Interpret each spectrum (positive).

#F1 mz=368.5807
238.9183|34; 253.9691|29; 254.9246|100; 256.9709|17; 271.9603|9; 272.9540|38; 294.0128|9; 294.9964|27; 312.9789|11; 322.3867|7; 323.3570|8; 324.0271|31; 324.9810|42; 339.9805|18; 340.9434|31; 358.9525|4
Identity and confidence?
Likely inorganic or metal-containing ion. (p = 0.65). Retention 581 s. Collision energy 35.

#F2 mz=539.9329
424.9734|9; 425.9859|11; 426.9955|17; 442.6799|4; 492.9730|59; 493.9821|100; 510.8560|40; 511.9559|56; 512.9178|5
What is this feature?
Likely inorganic or metal-containing ion. (p = 0.65) The spectrum may be mixed. Retention 586 s. Collision energy 35.

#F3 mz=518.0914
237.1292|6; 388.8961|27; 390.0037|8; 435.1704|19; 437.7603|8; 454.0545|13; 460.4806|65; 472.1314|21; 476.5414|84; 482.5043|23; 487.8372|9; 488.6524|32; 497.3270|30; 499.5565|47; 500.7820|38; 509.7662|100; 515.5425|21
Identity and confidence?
Likely inorganic or metal-containing ion. (p = 0.65) The spectrum may be mixed. Retention 332 s. Collision energy 35.

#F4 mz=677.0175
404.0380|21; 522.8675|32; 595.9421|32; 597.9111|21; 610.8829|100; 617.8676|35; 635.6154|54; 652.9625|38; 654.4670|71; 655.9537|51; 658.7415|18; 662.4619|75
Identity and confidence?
Likely inorganic or metal-containing ion. (p = 0.65). Retention 414 s. Collision energy 35.

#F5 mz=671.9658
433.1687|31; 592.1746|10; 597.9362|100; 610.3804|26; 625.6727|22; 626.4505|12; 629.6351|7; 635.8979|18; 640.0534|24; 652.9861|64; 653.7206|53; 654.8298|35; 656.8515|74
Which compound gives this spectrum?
Likely inorganic or metal-containing ion. (p = 0.65). Retention 510 s. Collision energy 35.

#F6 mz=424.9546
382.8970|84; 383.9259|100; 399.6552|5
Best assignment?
Likely inorganic or metal-containing ion. (p = 0.65) The spectrum may be mixed. Retention 568 s. Collision energy 35.

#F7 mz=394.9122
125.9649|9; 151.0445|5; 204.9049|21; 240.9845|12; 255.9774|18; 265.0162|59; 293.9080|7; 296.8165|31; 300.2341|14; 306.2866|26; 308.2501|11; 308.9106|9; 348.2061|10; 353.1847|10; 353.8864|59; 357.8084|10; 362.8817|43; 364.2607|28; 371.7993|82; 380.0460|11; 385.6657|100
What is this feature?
Likely inorganic or metal-containing ion. (p = 0.65) The spectrum may be mixed. Retention 546 s. Collision energy 35.

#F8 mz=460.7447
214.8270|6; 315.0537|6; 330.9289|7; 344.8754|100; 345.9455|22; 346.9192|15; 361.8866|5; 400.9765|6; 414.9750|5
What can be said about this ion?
Likely inorganic or metal-containing ion. (p = 0.65). Retention 604 s. Collision energy 35.

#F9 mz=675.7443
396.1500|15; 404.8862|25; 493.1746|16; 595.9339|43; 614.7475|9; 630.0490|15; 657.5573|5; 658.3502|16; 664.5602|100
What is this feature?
Likely inorganic or metal-containing ion. (p = 0.65). Retention 395 s. Collision energy 35.

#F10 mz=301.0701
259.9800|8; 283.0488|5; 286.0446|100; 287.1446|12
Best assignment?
Ion formula probably C16H13O6+. Retention 379 s. Collision energy 35.

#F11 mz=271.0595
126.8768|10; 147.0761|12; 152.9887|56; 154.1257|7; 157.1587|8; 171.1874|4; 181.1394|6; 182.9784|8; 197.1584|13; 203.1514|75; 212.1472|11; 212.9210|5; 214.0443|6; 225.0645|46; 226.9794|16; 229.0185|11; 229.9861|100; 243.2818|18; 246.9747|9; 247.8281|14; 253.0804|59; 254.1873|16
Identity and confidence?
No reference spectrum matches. Formula: undetermined. Fragments with one fitting formula: 147.0761 C5H11N2O3+. Retention 632 s. Collision energy 35.

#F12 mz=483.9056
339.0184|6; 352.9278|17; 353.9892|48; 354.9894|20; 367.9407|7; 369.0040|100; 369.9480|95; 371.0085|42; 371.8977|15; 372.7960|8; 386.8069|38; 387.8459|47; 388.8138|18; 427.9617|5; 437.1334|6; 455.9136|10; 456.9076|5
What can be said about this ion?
Likely inorganic or metal-containing ion. (p = 0.65) The spectrum may be mixed. Retention 600 s. Collision energy 35.

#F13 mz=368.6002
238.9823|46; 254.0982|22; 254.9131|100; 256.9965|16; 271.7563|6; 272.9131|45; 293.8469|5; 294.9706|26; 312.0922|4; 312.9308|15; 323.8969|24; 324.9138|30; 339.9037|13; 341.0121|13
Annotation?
Likely inorganic or metal-containing ion. (p = 0.65) The spectrum may be mixed. Retention 598 s. Collision energy 35.

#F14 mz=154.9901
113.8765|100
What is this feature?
Likely inorganic or metal-containing ion. (p = 0.65). Retention 551 s. Collision energy 35.

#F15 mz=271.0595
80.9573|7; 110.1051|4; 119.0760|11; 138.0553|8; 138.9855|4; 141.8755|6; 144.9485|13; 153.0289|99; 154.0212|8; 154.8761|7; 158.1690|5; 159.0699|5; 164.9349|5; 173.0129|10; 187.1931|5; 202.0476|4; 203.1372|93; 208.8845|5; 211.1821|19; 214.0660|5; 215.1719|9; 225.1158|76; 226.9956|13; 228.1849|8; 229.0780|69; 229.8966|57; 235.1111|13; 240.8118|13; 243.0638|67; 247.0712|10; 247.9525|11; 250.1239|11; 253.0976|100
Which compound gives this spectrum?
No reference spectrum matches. Formula: undetermined. Neutral losses: CO to 243.0638. Fragments with one fitting formula: 153.0289 C6H5N2O3+, 138.0553 C7H8NO2+. Retention 509 s. Collision energy 35.

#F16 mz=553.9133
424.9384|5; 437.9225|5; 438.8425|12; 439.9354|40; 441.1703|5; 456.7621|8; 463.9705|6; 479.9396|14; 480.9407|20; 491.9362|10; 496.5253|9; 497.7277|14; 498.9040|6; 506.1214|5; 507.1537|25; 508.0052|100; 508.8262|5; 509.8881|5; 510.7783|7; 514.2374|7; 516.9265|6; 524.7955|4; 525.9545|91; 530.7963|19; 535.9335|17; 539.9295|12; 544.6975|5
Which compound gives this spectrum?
Likely inorganic or metal-containing ion. (p = 0.65). Retention 606 s. Collision energy 35.

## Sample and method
Listed for the study as a whole: Petroselinum crispum, blank sample
Mass spectrometer: LTQ-FT (Thermo Fisher Scientific)
Sample: organism: Petroselinum crispum; tissue: shoot; cultivar: Paramount; treatment: cultivation shelf grown
Project: LC-MS analysis of parsley
